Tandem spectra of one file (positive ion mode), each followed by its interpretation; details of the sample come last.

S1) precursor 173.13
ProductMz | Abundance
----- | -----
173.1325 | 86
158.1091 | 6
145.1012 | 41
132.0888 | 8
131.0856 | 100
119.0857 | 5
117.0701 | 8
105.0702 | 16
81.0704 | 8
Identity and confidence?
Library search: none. No formula scored well. By mass alone: 81.0704 C6H9+. Elutes at 4.7 min.

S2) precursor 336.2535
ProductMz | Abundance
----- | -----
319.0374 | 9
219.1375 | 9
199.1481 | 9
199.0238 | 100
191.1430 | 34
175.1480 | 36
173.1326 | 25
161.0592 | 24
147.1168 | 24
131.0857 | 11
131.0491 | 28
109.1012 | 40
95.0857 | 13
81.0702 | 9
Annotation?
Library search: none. No formula scored well. By mass alone: 173.1326 C13H17+, 147.1168 C11H15+, 131.0857 C10H11+, 109.1012 C8H13+, 95.0857 C7H11+, 81.0702 C6H9+. Elutes at 4.7 min.

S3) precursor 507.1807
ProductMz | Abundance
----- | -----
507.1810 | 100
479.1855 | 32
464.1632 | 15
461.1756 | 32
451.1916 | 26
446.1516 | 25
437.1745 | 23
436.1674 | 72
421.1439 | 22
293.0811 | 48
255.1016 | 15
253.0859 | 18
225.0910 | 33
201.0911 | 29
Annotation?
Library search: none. No formula scored well. Elutes at 4.8 min.

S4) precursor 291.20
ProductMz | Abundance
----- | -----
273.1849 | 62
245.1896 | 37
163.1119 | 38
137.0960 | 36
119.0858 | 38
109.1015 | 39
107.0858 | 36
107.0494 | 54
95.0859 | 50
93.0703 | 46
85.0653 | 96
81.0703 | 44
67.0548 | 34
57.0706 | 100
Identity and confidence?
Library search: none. No formula scored well. By mass alone: 85.0653 C5H9O+, 81.0703 C6H9+, 67.0548 C5H7+, 57.0706 C4H9+. Elutes at 4.8 min.

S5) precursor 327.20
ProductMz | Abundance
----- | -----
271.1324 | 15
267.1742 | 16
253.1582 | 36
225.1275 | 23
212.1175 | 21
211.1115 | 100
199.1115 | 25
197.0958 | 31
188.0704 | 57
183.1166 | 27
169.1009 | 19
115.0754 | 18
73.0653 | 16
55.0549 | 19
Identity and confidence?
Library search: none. No formula scored well. By mass alone: 73.0653 C4H9O+, 55.0549 C4H7+. Elutes at 4.8 min.

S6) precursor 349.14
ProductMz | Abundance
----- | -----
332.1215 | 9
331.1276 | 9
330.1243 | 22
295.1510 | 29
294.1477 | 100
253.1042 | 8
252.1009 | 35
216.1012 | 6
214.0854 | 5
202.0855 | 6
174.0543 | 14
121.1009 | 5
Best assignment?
Tentative composition C19H23ClNO3+. The selected precursor is its M+1 isotope peak. Elutes at 4.8 min.

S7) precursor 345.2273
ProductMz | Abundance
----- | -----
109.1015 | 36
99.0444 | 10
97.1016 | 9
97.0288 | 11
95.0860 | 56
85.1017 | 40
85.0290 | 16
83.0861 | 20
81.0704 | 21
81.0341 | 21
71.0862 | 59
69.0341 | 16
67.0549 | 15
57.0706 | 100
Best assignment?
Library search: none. No formula scored well. By mass alone: 109.1015 C8H13+, 99.0444 C5H7O2+, 97.1016 C7H13+, 97.0288 C5H5O2+, 95.0860 C7H11+, 85.1017 C6H13+, 85.0290 C4H5O2+, 83.0861 C6H11+, 81.0704 C6H9+, 81.0341 C5H5O+, 71.0862 C5H11+, 69.0341 C4H5O+, 67.0549 C5H7+, 57.0706 C4H9+. Elutes at 4.9 min.

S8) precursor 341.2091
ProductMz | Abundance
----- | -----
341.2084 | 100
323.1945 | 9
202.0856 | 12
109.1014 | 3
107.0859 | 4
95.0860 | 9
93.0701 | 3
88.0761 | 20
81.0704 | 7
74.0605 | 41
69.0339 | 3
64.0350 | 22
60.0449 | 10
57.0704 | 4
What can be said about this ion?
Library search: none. No formula scored well. By mass alone: 109.1014 C8H13+, 107.0859 C8H11+, 95.0860 C7H11+, 93.0701 C7H9+, 88.0761 C4H10NO+, 81.0704 C6H9+, 74.0605 C3H8NO+, 69.0339 C4H5O+, 60.0449 C2H6NO+, 57.0704 C4H9+. Elutes at 4.9 min.

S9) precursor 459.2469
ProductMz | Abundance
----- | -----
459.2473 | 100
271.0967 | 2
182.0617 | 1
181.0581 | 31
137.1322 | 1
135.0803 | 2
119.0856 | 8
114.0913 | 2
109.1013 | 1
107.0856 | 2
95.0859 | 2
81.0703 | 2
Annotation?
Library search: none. No formula scored well. By mass alone: 119.0856 C9H11+, 107.0856 C8H11+, 95.0859 C7H11+, 81.0703 C6H9+. Elutes at 4.9 min.

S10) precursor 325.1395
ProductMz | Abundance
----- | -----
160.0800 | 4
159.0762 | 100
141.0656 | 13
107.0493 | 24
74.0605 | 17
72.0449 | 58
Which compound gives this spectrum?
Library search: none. No formula scored well. By mass alone: 159.0762 C6H11N2O3+, 141.0656 C6H9N2O2+, 74.0605 C3H8NO+, 72.0449 C3H6NO+. Elutes at 4.9 min.

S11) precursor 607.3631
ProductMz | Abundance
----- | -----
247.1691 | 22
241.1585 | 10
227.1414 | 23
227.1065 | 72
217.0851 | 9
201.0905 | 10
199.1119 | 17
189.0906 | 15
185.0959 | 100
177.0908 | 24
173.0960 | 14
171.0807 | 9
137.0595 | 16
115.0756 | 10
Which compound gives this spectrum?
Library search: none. No formula scored well. By mass alone: 115.0756 C6H11O2+. Elutes at 5.0 min.

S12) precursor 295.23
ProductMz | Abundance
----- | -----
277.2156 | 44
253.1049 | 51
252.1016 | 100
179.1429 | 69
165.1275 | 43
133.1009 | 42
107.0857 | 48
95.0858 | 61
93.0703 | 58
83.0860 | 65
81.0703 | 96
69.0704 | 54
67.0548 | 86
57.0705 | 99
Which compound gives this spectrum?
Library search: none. No formula scored well. By mass alone: 95.0858 C7H11+, 93.0703 C7H9+, 83.0860 C6H11+, 81.0703 C6H9+, 69.0704 C5H9+, 67.0548 C5H7+, 57.0705 C4H9+. Elutes at 5.0 min.

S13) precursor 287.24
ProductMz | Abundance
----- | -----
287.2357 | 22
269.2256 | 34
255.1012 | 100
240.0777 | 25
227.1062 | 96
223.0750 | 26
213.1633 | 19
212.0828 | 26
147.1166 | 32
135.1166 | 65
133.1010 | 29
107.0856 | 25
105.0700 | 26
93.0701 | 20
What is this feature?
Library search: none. No formula scored well. Elutes at 5.0 min.

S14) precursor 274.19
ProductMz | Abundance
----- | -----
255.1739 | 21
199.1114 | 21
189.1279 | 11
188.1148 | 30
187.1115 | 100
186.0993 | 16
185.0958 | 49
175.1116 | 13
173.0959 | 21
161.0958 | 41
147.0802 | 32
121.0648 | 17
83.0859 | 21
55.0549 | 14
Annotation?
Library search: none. No formula scored well. By mass alone: 83.0859 C6H11+, 55.0549 C4H7+. Elutes at 5.0 min.

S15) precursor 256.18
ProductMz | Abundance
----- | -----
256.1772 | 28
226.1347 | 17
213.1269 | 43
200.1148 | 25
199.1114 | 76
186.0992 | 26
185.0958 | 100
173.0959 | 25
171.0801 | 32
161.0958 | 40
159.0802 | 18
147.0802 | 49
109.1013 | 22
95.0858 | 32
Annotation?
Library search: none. No formula scored well. By mass alone: 109.1013 C8H13+, 95.0858 C7H11+. Elutes at 5.0 min.

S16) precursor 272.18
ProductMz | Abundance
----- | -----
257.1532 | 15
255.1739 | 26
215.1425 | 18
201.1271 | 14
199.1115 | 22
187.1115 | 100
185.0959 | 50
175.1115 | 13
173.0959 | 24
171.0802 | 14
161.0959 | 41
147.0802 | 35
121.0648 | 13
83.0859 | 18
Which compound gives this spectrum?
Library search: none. No formula scored well. By mass alone: 83.0859 C6H11+. Elutes at 5.0 min.

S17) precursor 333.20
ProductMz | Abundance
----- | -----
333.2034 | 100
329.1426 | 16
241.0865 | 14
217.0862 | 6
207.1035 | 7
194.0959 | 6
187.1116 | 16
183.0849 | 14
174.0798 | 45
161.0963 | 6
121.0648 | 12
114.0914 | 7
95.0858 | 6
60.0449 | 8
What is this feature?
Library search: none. No formula scored well. By mass alone: 95.0858 C7H11+, 60.0449 C2H6NO+. Elutes at 5.0 min.

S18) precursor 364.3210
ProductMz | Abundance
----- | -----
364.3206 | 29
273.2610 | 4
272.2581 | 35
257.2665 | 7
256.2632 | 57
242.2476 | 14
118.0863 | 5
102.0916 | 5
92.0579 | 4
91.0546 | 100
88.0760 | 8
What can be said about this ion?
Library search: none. No formula scored well. By mass alone: 118.0863 C5H12NO2+, 91.0546 C7H7+, 88.0760 C4H10NO+. Often a marker: 91.0546 (benzyl or tropylium); isomers are possible. Elutes at 5.1 min.

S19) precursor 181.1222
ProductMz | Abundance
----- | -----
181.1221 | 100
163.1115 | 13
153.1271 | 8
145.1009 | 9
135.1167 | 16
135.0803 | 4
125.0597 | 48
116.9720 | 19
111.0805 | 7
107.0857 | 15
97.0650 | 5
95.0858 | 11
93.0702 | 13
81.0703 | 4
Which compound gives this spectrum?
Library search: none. No formula scored well. By mass alone: 135.1167 C10H15+, 107.0857 C8H11+, 97.0650 C6H9O+, 95.0858 C7H11+, 93.0702 C7H9+, 81.0703 C6H9+. Elutes at 5.1 min.

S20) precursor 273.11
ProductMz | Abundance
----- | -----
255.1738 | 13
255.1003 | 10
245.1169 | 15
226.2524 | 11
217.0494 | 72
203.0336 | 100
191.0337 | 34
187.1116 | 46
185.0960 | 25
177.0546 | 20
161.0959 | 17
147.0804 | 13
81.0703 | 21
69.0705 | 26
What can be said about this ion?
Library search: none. No formula scored well. By mass alone: 81.0703 C6H9+, 69.0705 C5H9+. Elutes at 5.1 min.

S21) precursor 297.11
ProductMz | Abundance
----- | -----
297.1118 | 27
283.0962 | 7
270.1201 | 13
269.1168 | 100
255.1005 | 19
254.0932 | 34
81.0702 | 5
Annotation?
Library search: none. No formula scored well. Elutes at 5.1 min.

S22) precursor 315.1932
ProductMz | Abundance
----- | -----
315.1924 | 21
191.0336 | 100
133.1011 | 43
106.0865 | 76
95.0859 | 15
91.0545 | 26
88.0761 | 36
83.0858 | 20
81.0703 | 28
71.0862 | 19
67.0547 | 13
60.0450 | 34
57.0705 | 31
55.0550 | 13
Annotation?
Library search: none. No formula scored well. By mass alone: 133.1011 C10H13+, 106.0865 C4H12NO2+, 95.0859 C7H11+, 91.0545 C7H7+, 88.0761 C4H10NO+, 83.0858 C6H11+, 81.0703 C6H9+, 71.0862 C5H11+, 67.0547 C5H7+, 60.0450 C2H6NO+, 57.0705 C4H9+, 55.0550 C4H7+. Often a marker: 91.0545 (benzyl or tropylium); isomers are possible. Elutes at 5.1 min.

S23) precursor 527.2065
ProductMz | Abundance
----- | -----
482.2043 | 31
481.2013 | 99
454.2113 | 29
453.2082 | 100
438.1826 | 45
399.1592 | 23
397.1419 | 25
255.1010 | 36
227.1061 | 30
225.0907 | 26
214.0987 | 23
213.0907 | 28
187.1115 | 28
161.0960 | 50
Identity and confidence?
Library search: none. No formula scored well. Elutes at 5.1 min.

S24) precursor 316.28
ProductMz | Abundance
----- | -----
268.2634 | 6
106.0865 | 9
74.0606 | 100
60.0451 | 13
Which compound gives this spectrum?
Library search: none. No formula scored well. By mass alone: 106.0865 C4H12NO2+, 74.0606 C3H8NO+, 60.0451 C2H6NO+. Elutes at 5.2 min.

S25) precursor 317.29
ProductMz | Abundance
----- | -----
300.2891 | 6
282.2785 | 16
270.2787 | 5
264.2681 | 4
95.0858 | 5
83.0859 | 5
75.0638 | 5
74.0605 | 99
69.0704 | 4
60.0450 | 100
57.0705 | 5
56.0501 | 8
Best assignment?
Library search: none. No formula scored well. By mass alone: 95.0858 C7H11+, 74.0605 C3H8NO+, 60.0450 C2H6NO+, 56.0501 C3H6N+. Elutes at 5.2 min.

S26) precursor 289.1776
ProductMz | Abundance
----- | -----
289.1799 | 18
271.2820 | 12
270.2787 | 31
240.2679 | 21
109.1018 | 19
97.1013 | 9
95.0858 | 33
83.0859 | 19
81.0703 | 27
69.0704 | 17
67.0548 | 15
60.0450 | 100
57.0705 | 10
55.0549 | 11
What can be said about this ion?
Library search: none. No formula scored well. By mass alone: 109.1018 C8H13+, 97.1013 C7H13+, 95.0858 C7H11+, 83.0859 C6H11+, 81.0703 C6H9+, 69.0704 C5H9+, 67.0548 C5H7+, 60.0450 C2H6NO+, 57.0705 C4H9+, 55.0549 C4H7+. Elutes at 5.2 min.

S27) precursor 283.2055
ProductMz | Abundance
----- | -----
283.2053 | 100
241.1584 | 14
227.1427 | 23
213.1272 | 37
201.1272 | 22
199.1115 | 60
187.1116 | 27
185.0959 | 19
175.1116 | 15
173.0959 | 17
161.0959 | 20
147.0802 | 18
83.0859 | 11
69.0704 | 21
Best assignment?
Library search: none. No formula scored well. By mass alone: 83.0859 C6H11+, 69.0704 C5H9+. Elutes at 5.2 min.

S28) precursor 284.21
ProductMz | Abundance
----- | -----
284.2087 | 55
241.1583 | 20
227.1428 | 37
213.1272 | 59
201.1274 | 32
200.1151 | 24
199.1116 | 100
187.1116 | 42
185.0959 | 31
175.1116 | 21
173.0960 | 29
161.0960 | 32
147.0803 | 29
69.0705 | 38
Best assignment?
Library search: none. No formula scored well. By mass alone: 69.0705 C5H9+. Elutes at 5.2 min.

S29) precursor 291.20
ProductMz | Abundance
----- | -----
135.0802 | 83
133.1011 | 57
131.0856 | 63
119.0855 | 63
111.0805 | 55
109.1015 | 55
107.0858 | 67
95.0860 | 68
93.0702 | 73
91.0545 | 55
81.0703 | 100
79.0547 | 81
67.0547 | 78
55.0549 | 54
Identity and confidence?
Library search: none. No formula scored well. By mass alone: 91.0545 C7H7+, 81.0703 C6H9+, 79.0547 C6H7+, 67.0547 C5H7+, 55.0549 C4H7+. Often a marker: 91.0545 (benzyl or tropylium); isomers are possible. Elutes at 5.2 min.

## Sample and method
Organism or sample type: Euphorbiaceae
Mass spectrometer: Q-Exactive Plus
Preparation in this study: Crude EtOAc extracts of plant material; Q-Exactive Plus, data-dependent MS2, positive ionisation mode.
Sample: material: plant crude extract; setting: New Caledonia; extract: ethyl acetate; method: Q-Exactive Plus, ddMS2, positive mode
Title: New Caledonian Euphorbiaceae part1
